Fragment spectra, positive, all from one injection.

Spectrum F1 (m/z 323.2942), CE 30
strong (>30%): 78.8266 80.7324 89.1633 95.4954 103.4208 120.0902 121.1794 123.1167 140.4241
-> Ion formula probably C21H39O2+. A better scan would help confirm this. Some main peaks are unassigned, so the spectrum may be mixed. It comes off at 3.3 min.

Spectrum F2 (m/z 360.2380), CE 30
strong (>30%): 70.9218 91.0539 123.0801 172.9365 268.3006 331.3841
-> Ion formula probably C18H34NO6+. A better scan would help confirm this. The spectrum may be mixed. It comes off at 3.3 min.

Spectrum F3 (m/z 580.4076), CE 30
strong (>30%): 104.1067 [C5H14NO+] 184.0730 [C5H15NO4P+]
medium (5-30%): 113.9754 522.3548 [C26H53NO7P+]
-> Ion formula probably C28H59N3O7P+. A better scan would help confirm this. Estimated probability 0.72. It comes off at 3.3 min.

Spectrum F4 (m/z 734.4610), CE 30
strong (>30%): 184.0730 [C5H15NO4P+]
-> Ion formula probably C37H69NO11P+. Estimated probability 0.58. It comes off at 3.3 min.

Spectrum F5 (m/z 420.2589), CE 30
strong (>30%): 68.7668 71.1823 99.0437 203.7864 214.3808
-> Ion formula probably C20H38NO8+. A better scan would help confirm this. Some main peaks are unassigned, so the spectrum may be mixed. It comes off at 3.3 min.

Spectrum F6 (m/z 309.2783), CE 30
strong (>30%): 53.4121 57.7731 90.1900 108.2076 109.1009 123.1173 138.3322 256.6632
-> Ion formula C20H37O2+; adduct and structure open. A better scan would help confirm this. Some main peaks are unassigned, so the spectrum may be mixed. The spectrum may be mixed. It comes off at 3.3 min.

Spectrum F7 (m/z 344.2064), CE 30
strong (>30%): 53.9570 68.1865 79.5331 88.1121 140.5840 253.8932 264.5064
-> Ion formula probably C17H30NO6+. A better scan would help confirm this. Some main peaks are unassigned, so the spectrum may be mixed. It comes off at 3.3 min.

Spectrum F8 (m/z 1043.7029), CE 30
strong (>30%): 184.0729 [C5H15NO4P+] 522.3536
medium (5-30%): 113.8545 122.9801 127.0837 504.3491 926.7173
-> Ion formula C52H105N2O14P2+; adduct and structure open. This ion alone may not settle the call. Estimated probability 0.96. It comes off at 3.3 min.

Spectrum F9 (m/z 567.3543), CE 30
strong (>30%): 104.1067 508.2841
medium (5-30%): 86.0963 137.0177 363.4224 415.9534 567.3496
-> Low-mass fragments fit 104.1067 C5H14NO+, 86.0963 C5H12N+. Commonly read as 104.1067 (choline), though other structures fit. It comes off at 3.3 min.

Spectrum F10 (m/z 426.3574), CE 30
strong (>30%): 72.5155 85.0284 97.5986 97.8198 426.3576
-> Ion formula C25H48NO4+; adduct and structure open. A better scan would help confirm this. It comes off at 3.3 min.

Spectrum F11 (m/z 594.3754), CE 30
strong (>30%): 184.0731 [C5H15NO4P+]
medium (5-30%): 594.3740 [C29H57NO9P+ (precursor)]
weak (<5%): 184.0521
-> A weak lead: PC 21:1;O, C29H56NO9P, [M+H]+. Estimated probability 0.56. It comes off at 3.3 min.

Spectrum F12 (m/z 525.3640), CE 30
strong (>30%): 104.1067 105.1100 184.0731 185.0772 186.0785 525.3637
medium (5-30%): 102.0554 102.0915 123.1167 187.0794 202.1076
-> Low-mass fragments fit 123.1167 C9H15+, 104.1067 C5H14NO+, 102.0915 C5H12NO+. Commonly read as 104.1067 (choline), though other structures fit. It comes off at 3.3 min.

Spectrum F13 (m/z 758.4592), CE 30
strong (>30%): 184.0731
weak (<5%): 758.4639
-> Formula candidates: C44H65NNaO8+ 0.11. It comes off at 3.3 min.

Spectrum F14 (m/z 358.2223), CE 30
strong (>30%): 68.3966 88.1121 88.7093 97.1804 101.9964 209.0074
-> Ion formula C18H32NO6+; adduct and structure open. This ion alone may not settle the call. Some main peaks are unassigned, so the spectrum may be mixed. It comes off at 3.3 min.

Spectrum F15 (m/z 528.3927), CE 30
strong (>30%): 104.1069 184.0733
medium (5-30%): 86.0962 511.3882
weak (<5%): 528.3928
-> Low-mass fragments fit 104.1069 C5H14NO+, 86.0962 C5H12N+. Commonly read as 104.1069 (choline), though other structures fit. It comes off at 3.3 min.

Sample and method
Sample origin: Caenorhabditis elegans
Mass spectrometer: Thermo Orbitrap ID-X Tribrid
Genotype: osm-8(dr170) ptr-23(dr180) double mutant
Method: positive mode lipidomics, C18
Medium: NGM plates with OP50, 51 mM NaCl
Time: day 1 adult
Material: whole worms (day 1 adults)
This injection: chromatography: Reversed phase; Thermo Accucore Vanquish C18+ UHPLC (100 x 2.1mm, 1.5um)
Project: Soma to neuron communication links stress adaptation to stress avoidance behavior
